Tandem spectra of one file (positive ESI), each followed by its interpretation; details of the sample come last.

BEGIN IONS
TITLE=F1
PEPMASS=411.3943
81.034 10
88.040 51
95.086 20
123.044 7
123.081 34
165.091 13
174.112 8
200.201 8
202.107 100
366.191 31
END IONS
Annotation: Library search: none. No confident formula. Fragments with one fitting formula: 174.112 C8H16NO3+, 123.081 C8H11O+, 123.044 C7H7O2+, 95.086 C7H11+, 88.040 C3H6NO2+, 81.034 C5H5O+. Elutes at 878 s.

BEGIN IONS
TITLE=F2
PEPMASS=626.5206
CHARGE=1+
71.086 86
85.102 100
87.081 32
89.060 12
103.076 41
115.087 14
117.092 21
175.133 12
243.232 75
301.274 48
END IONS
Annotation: C33H72NO9+; most likely C33H68O9 as [M+NH4]+. No structure assigned. A better scan would help confirm this. Elutes at 878 s.
Peak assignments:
- 71.086 = C5H11+
- 85.102 = C6H13+
- 87.081 = C5H11O+
- 103.076 = C5H11O2+
- 117.092 = C6H13O2+
- 175.133 = C9H19O3+
- 243.232 = C15H31O2+
- 301.274 = C18H37O3+

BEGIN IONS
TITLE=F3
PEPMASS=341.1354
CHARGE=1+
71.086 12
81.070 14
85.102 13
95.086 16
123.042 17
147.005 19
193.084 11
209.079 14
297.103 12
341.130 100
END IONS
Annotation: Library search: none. No confident formula. Fragments with one fitting formula: 95.086 C7H11+, 85.102 C6H13+, 81.070 C6H9+. Elutes at 881 s.

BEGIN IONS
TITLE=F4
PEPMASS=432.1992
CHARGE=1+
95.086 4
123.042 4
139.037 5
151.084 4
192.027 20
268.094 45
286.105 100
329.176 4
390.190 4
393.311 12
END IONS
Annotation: Tentative composition C21H31NNaO7+. Elutes at 882 s.
Peak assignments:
- 95.086 = C7H11+
- 139.037 = C5H8NaO3+
- 192.027 = C7H7NNaO4+
- 268.094 = C14H15NNaO3+
- 286.105 = C14H17NNaO4+
- 329.176 = C20H25O4+

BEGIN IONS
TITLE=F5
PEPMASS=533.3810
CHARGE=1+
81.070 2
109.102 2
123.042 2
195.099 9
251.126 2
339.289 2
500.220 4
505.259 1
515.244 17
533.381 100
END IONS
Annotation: Composition C30H54NaO6+; not identified further. This ion alone may not settle the call. Elutes at 888 s.

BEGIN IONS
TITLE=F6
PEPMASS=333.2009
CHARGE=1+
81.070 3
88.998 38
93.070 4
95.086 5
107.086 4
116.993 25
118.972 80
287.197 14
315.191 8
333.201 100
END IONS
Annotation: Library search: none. No confident formula. Precursor loses CH2O2 to 287.197. Fragments with one fitting formula: 95.086 C7H11+, 93.070 C7H9+. Elutes at 901 s.

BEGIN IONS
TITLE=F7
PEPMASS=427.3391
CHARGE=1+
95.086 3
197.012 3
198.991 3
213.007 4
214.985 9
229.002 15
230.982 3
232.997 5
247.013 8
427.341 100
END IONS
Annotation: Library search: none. No confident formula. Fragments with one fitting formula: 95.086 C7H11+. Elutes at 903 s.

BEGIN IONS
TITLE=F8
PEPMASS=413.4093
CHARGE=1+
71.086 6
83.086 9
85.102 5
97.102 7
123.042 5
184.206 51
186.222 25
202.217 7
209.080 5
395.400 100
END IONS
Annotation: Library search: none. Formula candidates: C25H53N2O2+, score 0.84. The first would be C25H52N2O2 as [M+H]+. Under C25H53N2O2+: assigned ions: 395.400 C25H51N2O+, 202.217 C12H28NO+, 186.222 C12H28N+, 184.206 C12H26N+, 97.102 C7H13+, 85.102 C6H13+, 83.086 C6H11+, 71.086 C5H11+. Precursor loses H2O to 395.400. Elutes at 908 s.

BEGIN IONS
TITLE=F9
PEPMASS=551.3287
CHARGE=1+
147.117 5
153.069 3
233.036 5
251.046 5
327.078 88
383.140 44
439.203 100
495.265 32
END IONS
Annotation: Tentatively bis(2,4-ditert-butylphenyl) phenyl phosphate, CC(C)(C)c1ccc(OP(=O)(Oc2ccccc2)Oc2ccc(C(C)(C)C)cc2C(C)(C)C)c(C(C)(C)C)c1 (C34H47O4P, [M+H]+). Likely class: Organic phosphoric acids and derivatives. Elutes at 919 s.
Possible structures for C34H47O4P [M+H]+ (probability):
- bis(2,4-ditert-butylphenyl) phenyl phosphate, CC(C)(C)c1ccc(OP(=O)(Oc2ccccc2)Oc2ccc(C(C)(C)C)cc2C(C)(C)C)c(C(C)(C)C)c1 0.54
- other 0.46
Peak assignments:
- 147.117 = C11H15+
- 327.078 = C18H16O4P+
- 383.140 = C22H24O4P+
- 439.203 = C26H32O4P+

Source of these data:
Mass spectrometer: Q Exactive
Extract: methanol
Run type: medium control
Medium: MYM
Dataset: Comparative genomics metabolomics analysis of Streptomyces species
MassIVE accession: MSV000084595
